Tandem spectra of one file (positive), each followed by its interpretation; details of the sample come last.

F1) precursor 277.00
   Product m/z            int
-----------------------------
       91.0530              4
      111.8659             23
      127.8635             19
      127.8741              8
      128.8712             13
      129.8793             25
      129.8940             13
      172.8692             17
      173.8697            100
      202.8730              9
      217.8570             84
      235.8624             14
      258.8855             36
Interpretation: Likely inorganic or metal-containing ion. (p = 0.80). Elutes at 0.1 min.

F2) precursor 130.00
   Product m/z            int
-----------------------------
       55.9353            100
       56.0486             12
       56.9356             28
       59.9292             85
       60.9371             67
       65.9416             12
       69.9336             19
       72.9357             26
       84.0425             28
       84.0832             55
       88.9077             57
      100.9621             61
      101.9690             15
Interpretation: Likely inorganic or metal-containing ion. (p = 0.80). Elutes at 0.1 min.

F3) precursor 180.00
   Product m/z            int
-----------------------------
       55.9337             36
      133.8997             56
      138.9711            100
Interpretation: Likely inorganic or metal-containing ion. This scan alone may not settle the call. (p = 0.78). Elutes at 0.1 min.

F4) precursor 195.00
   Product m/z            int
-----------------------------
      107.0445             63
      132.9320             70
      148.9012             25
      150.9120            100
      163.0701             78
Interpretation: Likely inorganic or metal-containing ion. This scan alone may not settle the call. (p = 0.78). Elutes at 0.1 min.

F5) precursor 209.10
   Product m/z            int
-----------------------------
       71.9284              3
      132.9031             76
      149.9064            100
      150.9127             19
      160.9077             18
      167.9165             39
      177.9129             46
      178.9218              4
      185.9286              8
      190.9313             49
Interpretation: Likely inorganic or metal-containing ion. (p = 0.80). Elutes at 0.1 min.

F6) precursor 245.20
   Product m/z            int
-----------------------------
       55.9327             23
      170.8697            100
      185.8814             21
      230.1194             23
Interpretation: Likely inorganic or metal-containing ion. This scan alone may not settle the call. (p = 0.78). Elutes at 0.1 min.

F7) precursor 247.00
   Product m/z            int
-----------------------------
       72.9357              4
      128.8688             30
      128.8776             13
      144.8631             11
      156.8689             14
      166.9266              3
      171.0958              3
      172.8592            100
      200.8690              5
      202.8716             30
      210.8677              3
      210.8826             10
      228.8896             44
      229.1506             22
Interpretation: Likely inorganic or metal-containing ion. (p = 0.80). Elutes at 0.1 min.

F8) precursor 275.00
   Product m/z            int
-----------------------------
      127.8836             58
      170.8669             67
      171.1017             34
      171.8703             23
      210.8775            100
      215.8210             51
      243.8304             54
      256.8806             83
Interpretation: Likely inorganic or metal-containing ion. This scan alone may not settle the call. (p = 0.78). Elutes at 0.1 min.

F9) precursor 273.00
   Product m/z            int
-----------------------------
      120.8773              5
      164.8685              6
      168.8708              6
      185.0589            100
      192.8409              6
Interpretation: Likely inorganic or metal-containing ion. This scan alone may not settle the call. (p = 0.78). Elutes at 0.1 min.

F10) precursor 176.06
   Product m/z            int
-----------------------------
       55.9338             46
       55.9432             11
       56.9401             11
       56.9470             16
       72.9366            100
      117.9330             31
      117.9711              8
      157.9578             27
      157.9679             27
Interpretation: Likely inorganic or metal-containing ion. (p = 0.80). Elutes at 0.1 min.

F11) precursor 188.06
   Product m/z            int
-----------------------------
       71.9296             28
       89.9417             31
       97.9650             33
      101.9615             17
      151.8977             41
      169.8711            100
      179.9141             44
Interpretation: Likely inorganic or metal-containing ion. This scan alone may not settle the call. (p = 0.78). Elutes at 0.1 min.

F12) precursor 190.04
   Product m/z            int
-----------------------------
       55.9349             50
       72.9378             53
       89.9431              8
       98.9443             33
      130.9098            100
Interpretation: Likely inorganic or metal-containing ion. This scan alone may not settle the call. (p = 0.78). Elutes at 0.1 min.

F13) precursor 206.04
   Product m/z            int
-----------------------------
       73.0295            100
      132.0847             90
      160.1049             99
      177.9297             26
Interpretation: Likely inorganic or metal-containing ion. This scan alone may not settle the call. (p = 0.78). Elutes at 0.1 min.

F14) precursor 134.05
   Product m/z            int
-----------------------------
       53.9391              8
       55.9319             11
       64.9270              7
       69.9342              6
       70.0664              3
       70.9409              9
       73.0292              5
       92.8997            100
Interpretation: Likely inorganic or metal-containing ion. (p = 0.80). Elutes at 0.1 min.

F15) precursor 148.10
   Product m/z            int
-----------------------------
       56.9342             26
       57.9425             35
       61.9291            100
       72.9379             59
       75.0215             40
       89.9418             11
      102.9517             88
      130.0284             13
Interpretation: Likely inorganic or metal-containing ion. This scan alone may not settle the call. (p = 0.78). Elutes at 0.1 min.

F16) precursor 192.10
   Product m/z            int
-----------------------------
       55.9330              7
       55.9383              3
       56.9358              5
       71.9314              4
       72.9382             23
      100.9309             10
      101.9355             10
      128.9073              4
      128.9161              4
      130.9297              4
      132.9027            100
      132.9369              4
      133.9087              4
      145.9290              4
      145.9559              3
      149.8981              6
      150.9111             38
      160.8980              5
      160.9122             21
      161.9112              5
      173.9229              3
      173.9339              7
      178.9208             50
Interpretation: Likely inorganic or metal-containing ion. (p = 0.80). Elutes at 0.1 min.

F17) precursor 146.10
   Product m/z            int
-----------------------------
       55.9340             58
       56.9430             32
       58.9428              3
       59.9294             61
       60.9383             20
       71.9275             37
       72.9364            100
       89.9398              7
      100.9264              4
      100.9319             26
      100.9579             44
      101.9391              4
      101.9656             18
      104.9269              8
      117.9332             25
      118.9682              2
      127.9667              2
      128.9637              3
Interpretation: Likely inorganic or metal-containing ion. (p = 0.80). Elutes at 0.1 min.

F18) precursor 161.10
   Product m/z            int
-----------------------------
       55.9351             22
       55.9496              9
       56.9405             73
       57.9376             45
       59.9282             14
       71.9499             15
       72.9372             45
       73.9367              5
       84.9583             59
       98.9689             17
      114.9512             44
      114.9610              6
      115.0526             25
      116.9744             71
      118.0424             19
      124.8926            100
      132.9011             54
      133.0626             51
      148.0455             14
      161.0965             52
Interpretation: Likely inorganic or metal-containing ion. (p = 0.80). Elutes at 0.2 min.

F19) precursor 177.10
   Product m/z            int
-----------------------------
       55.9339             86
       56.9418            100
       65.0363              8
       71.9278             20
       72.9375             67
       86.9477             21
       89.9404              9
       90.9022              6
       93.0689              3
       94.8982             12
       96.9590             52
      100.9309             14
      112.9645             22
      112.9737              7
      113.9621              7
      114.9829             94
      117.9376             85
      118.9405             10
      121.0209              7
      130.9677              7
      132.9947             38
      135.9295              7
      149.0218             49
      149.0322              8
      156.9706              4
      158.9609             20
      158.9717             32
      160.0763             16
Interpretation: Likely inorganic or metal-containing ion. (p = 0.80). Elutes at 0.2 min.

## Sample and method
Species: Mus musculus
Acquired on: ABI Sciex 5600 TripleTOF
Study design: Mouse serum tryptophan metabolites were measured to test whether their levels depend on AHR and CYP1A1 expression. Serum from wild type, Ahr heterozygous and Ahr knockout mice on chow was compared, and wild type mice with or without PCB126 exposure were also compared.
Material: serum
Genotype: wild type
Treatment: none (chow diet)
Project: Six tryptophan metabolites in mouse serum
